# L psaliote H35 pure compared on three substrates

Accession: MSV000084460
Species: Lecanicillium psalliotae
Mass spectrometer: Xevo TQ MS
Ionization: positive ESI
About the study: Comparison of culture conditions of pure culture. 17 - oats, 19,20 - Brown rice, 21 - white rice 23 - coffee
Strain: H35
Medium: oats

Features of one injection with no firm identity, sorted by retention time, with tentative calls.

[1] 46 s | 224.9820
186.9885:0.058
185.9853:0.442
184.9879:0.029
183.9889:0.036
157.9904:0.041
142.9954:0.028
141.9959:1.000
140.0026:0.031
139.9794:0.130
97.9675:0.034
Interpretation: Likely iron adduct ion: FeC6H10O4Na+. Confidence 0.69.

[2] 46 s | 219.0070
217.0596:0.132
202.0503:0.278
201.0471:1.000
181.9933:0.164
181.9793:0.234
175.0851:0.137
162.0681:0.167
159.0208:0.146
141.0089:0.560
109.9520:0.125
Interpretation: No annotation.

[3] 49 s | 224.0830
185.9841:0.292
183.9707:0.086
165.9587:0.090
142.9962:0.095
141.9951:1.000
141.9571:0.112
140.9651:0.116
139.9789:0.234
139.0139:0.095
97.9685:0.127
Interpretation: Reads as inorganic or metal-containing ion. This scan alone may not settle the call. Confidence 0.70.

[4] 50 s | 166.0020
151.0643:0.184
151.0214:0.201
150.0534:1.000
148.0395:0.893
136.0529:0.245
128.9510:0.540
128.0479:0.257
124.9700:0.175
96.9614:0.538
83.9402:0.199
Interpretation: Unassigned.

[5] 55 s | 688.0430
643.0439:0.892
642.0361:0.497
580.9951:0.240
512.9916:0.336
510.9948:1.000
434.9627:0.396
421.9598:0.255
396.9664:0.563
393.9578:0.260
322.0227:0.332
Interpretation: Mass differences fit CH2O2 to 642.0361.

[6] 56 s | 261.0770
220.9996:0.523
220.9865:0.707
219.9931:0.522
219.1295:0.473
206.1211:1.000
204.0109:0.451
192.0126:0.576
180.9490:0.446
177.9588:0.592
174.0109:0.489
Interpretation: Unknown.

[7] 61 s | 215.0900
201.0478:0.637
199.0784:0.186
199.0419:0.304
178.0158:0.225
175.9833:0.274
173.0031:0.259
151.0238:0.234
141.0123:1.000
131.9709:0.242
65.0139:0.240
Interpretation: Unknown.

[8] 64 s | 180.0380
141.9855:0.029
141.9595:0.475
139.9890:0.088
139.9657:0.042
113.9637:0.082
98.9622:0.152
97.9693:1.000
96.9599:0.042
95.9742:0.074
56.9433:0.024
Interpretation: Reads as inorganic or metal-containing ion. Confidence 0.80.

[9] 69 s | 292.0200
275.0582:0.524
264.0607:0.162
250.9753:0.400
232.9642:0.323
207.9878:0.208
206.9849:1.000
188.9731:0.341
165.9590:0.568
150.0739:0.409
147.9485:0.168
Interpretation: Likely calcium adduct ion: CaC11H12N2O3S+. Confidence 0.51.

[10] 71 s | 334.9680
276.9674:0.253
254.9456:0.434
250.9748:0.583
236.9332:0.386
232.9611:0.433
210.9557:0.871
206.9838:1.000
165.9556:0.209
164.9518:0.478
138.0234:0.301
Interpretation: Reads as inorganic or metal-containing ion. Confidence 0.65.

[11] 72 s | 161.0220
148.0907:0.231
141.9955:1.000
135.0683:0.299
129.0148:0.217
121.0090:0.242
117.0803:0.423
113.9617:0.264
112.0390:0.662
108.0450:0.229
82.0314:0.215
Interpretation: Low-mass fragments fit 112.0390 C5H6NO2+.

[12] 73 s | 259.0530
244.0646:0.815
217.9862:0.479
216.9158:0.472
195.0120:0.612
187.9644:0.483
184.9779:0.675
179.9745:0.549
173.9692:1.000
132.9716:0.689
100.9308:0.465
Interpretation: Reads as inorganic or metal-containing ion. Confidence 0.65.

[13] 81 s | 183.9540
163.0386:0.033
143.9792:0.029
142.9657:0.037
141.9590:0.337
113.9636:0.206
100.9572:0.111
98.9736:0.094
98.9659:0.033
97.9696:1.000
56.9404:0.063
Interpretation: Reads as inorganic or metal-containing ion. Confidence 0.80.

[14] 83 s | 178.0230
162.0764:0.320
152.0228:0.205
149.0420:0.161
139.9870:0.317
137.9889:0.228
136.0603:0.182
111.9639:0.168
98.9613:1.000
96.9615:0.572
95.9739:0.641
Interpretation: Not annotated.

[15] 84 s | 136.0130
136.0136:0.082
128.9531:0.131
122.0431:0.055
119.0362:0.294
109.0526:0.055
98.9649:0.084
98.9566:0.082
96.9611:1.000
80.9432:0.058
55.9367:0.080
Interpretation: Reads as inorganic or metal-containing ion. Confidence 0.80.

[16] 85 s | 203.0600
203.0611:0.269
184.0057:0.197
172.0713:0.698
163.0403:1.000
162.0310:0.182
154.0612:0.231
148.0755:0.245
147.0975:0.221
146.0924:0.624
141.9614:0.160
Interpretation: Low-mass fragments fit 154.0612 C6H8N3O2+.

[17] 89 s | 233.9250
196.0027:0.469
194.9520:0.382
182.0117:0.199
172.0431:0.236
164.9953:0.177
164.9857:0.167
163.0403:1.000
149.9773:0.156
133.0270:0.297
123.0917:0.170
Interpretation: Not annotated.

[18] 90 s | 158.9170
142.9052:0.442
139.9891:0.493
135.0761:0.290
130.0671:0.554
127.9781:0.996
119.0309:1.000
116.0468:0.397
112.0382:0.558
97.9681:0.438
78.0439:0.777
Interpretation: Unassigned.

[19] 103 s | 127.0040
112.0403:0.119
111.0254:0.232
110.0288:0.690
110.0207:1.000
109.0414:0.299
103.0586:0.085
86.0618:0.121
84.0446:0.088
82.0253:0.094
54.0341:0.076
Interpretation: Not annotated.

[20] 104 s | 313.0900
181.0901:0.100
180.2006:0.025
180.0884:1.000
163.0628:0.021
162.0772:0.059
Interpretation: Unknown.

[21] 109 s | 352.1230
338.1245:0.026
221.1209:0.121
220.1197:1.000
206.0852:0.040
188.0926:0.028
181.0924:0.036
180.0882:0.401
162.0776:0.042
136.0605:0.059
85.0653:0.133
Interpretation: Low-mass fragments fit 85.0653 C5H9O+.

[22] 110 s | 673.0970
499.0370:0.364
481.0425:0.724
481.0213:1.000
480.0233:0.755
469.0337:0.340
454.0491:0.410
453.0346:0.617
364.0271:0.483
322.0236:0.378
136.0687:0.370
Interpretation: No annotation.

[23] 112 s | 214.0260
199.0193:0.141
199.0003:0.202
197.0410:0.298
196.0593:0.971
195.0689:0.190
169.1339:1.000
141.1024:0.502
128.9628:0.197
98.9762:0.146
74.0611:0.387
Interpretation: Not annotated.

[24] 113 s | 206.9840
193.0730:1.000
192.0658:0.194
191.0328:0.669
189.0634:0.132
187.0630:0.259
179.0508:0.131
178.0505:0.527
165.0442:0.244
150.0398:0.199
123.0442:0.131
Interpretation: Unknown.

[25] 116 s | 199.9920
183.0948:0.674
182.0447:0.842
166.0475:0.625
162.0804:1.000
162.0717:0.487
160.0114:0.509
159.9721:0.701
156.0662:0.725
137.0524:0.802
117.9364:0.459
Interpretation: No annotation.

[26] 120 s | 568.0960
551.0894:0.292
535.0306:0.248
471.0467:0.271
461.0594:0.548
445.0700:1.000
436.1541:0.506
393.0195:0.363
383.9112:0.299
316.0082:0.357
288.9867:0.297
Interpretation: Ranked ion formulas (unconfirmed): C15H28N3O16P2+ (score 0.36, explains 82%).

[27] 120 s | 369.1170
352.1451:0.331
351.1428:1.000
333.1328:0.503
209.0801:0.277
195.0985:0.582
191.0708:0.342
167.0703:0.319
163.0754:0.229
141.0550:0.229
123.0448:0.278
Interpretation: Best ion formula, uncertain: C15H22NaO9+.

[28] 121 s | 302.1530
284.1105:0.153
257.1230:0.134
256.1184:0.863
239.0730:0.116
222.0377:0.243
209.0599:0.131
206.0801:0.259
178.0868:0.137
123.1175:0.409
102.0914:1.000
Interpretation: Low-mass fragments fit 123.1175 C9H15+, 102.0914 C5H12NO+.

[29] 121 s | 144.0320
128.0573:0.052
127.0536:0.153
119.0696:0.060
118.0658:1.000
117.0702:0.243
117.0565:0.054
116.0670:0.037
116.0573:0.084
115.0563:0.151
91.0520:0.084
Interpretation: Unknown.

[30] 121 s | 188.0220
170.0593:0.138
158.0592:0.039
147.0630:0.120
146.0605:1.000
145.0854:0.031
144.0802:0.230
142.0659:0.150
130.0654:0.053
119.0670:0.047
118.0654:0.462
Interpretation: No annotation.
